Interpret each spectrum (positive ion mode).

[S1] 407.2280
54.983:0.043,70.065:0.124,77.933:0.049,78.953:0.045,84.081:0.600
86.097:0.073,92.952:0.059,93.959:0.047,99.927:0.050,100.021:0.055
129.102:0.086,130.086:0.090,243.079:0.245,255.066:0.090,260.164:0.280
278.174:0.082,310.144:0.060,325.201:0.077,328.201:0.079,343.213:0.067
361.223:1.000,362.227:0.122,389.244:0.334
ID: Mass differences fit CH2O2 to 361.223. By mass alone: 130.086 C6H12NO2+, 129.102 C6H13N2O+, 86.097 C5H12N+, 84.081 C5H10N+, 70.065 C4H8N+. Often a marker: 84.081 (lysine or pipecolate immonium); isomers are possible. Retention time: 2.5 min.

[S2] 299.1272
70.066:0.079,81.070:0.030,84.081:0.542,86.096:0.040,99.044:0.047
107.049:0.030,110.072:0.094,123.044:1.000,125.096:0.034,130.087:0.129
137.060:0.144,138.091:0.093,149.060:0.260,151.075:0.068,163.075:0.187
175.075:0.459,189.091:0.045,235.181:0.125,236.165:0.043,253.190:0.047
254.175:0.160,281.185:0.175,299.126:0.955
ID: By mass alone: 138.091 C8H12NO+, 130.087 C6H12NO2+, 123.044 C7H7O2+, 84.081 C5H10N+, 70.066 C4H8N+. Often a marker: 84.081 (lysine or pipecolate immonium); isomers are possible. Retention time: 2.5 min.

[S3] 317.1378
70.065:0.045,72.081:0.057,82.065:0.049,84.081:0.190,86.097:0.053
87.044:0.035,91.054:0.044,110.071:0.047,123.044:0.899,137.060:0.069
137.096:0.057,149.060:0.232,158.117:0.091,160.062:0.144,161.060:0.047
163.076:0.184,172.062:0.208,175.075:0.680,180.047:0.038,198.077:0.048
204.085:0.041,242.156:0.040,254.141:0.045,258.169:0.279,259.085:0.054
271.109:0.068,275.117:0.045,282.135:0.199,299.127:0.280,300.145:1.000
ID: Mass differences fit H2O to 299.127. By mass alone: 158.117 C8H16NO2+, 137.096 C9H13O+, 123.044 C7H7O2+, 86.097 C5H12N+, 84.081 C5H10N+, 72.081 C4H10N+. Often a marker: 84.081 (lysine or pipecolate immonium); isomers are possible. Retention time: 2.5 min.

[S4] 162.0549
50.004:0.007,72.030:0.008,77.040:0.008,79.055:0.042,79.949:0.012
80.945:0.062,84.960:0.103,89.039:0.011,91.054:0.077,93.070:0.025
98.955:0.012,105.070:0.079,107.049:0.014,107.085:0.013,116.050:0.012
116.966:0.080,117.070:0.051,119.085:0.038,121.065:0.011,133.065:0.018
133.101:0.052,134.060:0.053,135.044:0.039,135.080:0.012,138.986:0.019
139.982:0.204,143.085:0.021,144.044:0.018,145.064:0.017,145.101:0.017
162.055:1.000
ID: Ion formula probably C9H8NO2+. Retention time: 2.5 min.

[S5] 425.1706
63.088:0.053,70.065:0.120 C4H8N+,72.081:0.371 C4H10N+,84.081:0.258 C5H10N+,110.071:0.085
114.055:0.079 C5H8NO2+,130.086:0.083 C6H12NO2+,187.039:1.000 C11H7O3+,242.043:0.484,277.049:0.131 C17H9O4+ loss of C6H16N2O2
280.167:0.074,281.170:0.089,284.092:0.131 C16H14NO4+ loss of C7H11NO2,309.075:0.758 C18H13O5+ loss of C5H12N2O,385.651:0.073
408.143:0.408 C23H22NO6+ loss of NH3,425.170:0.542 C23H25N2O6+ precursor
ID: Likely formula C23H24N2O6 ([M+H]+, ion C23H25N2O6+). Confidence 0.85. Retention time: 2.5 min.

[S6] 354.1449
70.065:0.160 C4H8N+,72.081:0.030,77.949:0.031,84.081:0.309 C5H10N+,86.097:0.033
109.132:0.035,110.071:0.041 C5H8N3+,110.096:0.034,117.938:0.034,128.071:0.035
129.102:0.033,130.065:0.598 C9H8N+,130.087:0.082 C6H12NO2+,134.060:0.048 C8H8NO+,136.076:0.050 C8H10NO+
150.055:1.000 C8H8NO2+,152.070:0.811 C8H10NO2+,159.091:0.184 C10H11N2+ loss of C9H9NO4,163.086:0.447 C9H11N2O+ loss of C10H9NO3,181.097:0.143 C9H13N2O2+ loss of C10H7NO2
207.077:0.188 C10H11N2O3+ loss of C9H9NO,225.087:0.479 C10H13N2O4+ loss of C9H7N,249.102:0.201 C16H13N2O+ loss of C3H7NO3,267.113:0.076 C16H15N2O2+ loss of C3H5NO2,275.116:0.296 C15H17NO4+•
280.166:0.049,281.127:0.562 C17H17N2O2+ loss of C2H3NO2,285.060:0.038,292.143:0.239 C18H18N3O+ loss of CH2O3,292.191:0.041
293.127:0.241 C18H17N2O2+ loss of CH3NO2,310.154:0.225 C18H20N3O2+ loss of CO2,354.148:0.172 C19H20N3O4+ precursor
ID: Likely formula C19H19N3O4 ([M+H]+, ion C19H20N3O4+). Confidence 0.86. Retention time: 2.5 min.
Ranked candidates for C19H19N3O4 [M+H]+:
Cc1ncc(CO)c(C2NC(C(=O)O)Cc3c2[nH]c2ccccc32)c1O, p=0.46
Cc1ncc(CO)c(C=NC(Cc2c[nH]c3ccccc23)C(=O)O)c1O, p=0.09
O=C(O)C1=CC(=CC=NC(Cc2c[nH]c3ccccc23)C(=O)O)CCN1, p=0.03
other, p=0.42

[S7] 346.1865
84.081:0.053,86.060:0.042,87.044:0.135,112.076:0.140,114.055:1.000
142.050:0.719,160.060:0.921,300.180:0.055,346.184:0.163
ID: By mass alone: 160.060 C6H10NO4+, 142.050 C6H8NO3+, 114.055 C5H8NO2+, 112.076 C6H10NO+, 87.044 C4H7O2+, 84.081 C5H10N+. Retention time: 2.6 min.

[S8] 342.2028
55.054:0.055 C4H7+,66.021:0.053,70.065:0.803 C4H8N+,84.081:0.403 C5H10N+,86.097:0.246 C5H12N+
110.071:0.068 C5H8N3+,112.112:0.304 C7H14N+,114.055:0.062 C5H8NO2+,116.070:0.739 C5H10NO2+,130.086:0.078 C6H12NO2+
142.123:0.144 C8H16NO+,156.077:0.073 C6H10N3O2+ loss of C10H18O3,165.075:0.068,170.906:0.069,173.092:0.141 C7H13N2O3+ loss of C9H15NO2
184.096:0.077 C9H14NO3+ loss of C7H14N2O2,199.144:1.000 C10H19N2O2+ loss of C6H9NO3,212.092:0.241 C10H14NO4+ loss of C6H14N2O,227.139:0.731 C11H19N2O3+ loss of C5H9NO2,255.171:0.664 C13H23N2O3+ loss of C3H5NO2
342.201:0.350 C16H28N3O5+ precursor
ID: Likely formula C16H27N3O5 ([M+H]+, ion C16H28N3O5+). This scan alone may not settle the call. Confidence 0.89. Retention time: 2.6 min.

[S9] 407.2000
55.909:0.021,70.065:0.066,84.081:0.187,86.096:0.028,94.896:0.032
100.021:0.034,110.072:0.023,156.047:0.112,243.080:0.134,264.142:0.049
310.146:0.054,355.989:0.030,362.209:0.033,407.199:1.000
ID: By mass alone: 86.096 C5H12N+, 84.081 C5H10N+, 70.065 C4H8N+. Often a marker: 86.096 (leucine or isoleucine immonium), 84.081 (lysine or pipecolate immonium), 70.065 (proline immonium); isomers are possible. Formula candidates: C21H31N2O4S+ (score 0.10, explains 73%). Retention time: 2.6 min.

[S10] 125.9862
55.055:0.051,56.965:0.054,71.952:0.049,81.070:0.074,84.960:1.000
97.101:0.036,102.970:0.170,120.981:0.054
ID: Probably not a sample metabolite as such: calcium adduct ion, CaC3H4NO2+. Confidence 0.65. Retention time: 2.6 min.

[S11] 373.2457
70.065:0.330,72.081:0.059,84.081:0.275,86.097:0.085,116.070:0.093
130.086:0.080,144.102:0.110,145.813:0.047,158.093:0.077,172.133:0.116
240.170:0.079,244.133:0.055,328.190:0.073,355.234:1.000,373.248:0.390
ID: Ion formula probably C22H33N2O3+. Retention time: 2.6 min.

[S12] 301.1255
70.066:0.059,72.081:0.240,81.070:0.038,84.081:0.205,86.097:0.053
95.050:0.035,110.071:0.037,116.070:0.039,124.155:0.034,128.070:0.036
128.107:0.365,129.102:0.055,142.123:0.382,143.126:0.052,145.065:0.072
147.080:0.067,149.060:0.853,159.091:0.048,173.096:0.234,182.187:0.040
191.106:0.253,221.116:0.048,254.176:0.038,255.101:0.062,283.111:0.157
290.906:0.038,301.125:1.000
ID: By mass alone: 159.091 C10H11N2+, 142.123 C8H16NO+, 129.102 C6H13N2O+, 128.107 C7H14NO+, 86.097 C5H12N+, 84.081 C5H10N+, 72.081 C4H10N+, 70.066 C4H8N+. Often a marker: 84.081 (lysine or pipecolate immonium); isomers are possible. Retention time: 2.6 min.

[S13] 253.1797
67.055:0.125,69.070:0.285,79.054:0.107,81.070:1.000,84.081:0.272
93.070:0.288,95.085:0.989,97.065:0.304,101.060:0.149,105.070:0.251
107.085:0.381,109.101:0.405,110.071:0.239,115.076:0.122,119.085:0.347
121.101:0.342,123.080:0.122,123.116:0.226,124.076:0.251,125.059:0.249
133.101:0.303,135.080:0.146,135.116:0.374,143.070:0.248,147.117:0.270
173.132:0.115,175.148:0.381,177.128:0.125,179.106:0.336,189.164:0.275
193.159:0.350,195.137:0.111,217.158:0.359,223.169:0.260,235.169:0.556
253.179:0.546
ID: Mass differences fit H2O to 235.169, 2 H2O to 217.158, C2H4O2 to 193.159, CH2O2 + H2O to 189.164. By mass alone: 147.117 C11H15+, 143.070 C7H11O3+, 135.116 C10H15+, 135.080 C9H11O+, 133.101 C10H13+, 123.116 C9H15+, 123.080 C8H11O+, 121.101 C9H13+, 119.085 C9H11+, 115.076 C6H11O2+, 109.101 C8H13+, 107.085 C8H11+, 105.070 C8H9+, 101.060 C5H9O2+, 97.065 C6H9O+, 95.085 C7H11+, 93.070 C7H9+, 81.070 C6H9+, 79.054 C6H7+, 69.070 C5H9+, 67.055 C5H7+. Retention time: 2.6 min.

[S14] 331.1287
70.066:0.102 C4H8N+,82.065:0.078 C5H8N+,84.081:1.000 C5H10N+,86.097:0.148 C5H12N+,128.071:0.153 C6H10NO2+
130.086:0.188 C6H12NO2+,174.055:0.095 C10H8NO2+ loss of C7H11NO3,187.039:0.046 C11H7O3+ loss of C6H12N2O2,202.050:0.173 C11H8NO3+ loss of C6H11NO2,204.065:0.142 C11H10NO3+ loss of C6H9NO2
240.102:0.153 C15H14NO2+ loss of C2H5NO3,268.096:0.894 C16H14NO3+ loss of CH5NO2,269.099:0.103,270.112:0.173 C16H16NO3+ loss of CH3NO2,270.170:0.219
271.174:0.076,271.202:0.111,286.106:0.045 C16H16NO4+ loss of CH3NO,312.211:0.127,331.130:0.307 C17H19N2O5+ precursor
ID: Ion formula probably C17H19N2O5+. Another ion of the same compound would help confirm this. Confidence 0.69. Retention time: 2.6 min.

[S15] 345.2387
72.081:0.055 C4H10N+,84.081:1.000 C5H10N+,130.086:0.920 C6H12NO2+,140.070:0.071 C7H10NO2+,160.060:0.056 C6H10NO4+ loss of C11H23NO
172.039:0.068,184.133:0.030,204.065:0.359,206.082:0.061,243.174:0.049
282.206:0.261 C16H28NO3+ loss of CH5NO2,289.181:0.056,297.138:0.030,317.175:0.055,345.239:0.576 C17H33N2O5+ precursor
ID: Likely formula C17H32N2O5 ([M+H]+, ion C17H33N2O5+). Confidence 0.83. Retention time: 2.6 min.
Ranked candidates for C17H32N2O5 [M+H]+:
NCCCCC(NC(=O)CCCCCCCCCC(=O)O)C(=O)O (in silico), p=0.14
NC(CCCCNC(=O)CCCCCCCCCC(=O)O)C(=O)O (in silico), p=0.03
COC(=O)CCCCCCCCC(=O)NC(CCCCN)C(=O)O (in silico), p=0.03
other, p=0.80

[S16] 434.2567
84.081:0.066 C5H10N+,88.039:1.000 C3H6NO2+,183.120:0.033,311.203:0.111 C18H31O2S+ loss of C3H9NO4,329.215:0.110 C18H33O3S+ loss of C3H7NO3
ID: Ion formula probably C21H40NO6S+. The call may need more than this one scan. Confidence 0.52. Retention time: 2.6 min.

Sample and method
Source: Mus musculus
Instrument: Q Exactive
Study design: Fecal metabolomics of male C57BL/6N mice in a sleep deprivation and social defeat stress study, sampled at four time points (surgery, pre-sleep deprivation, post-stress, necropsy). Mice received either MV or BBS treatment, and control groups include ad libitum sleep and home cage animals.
Sleep: sleep deprivation
Latitude and longitude as deposited: 42.06 N, 87.67 W
Strain: C57BL/6N
Treatment: MV
Time: post stress
Extract: methanol-water (1:1)
Material: stool
Method: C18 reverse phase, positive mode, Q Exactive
Data set: ONR Primary - Stool
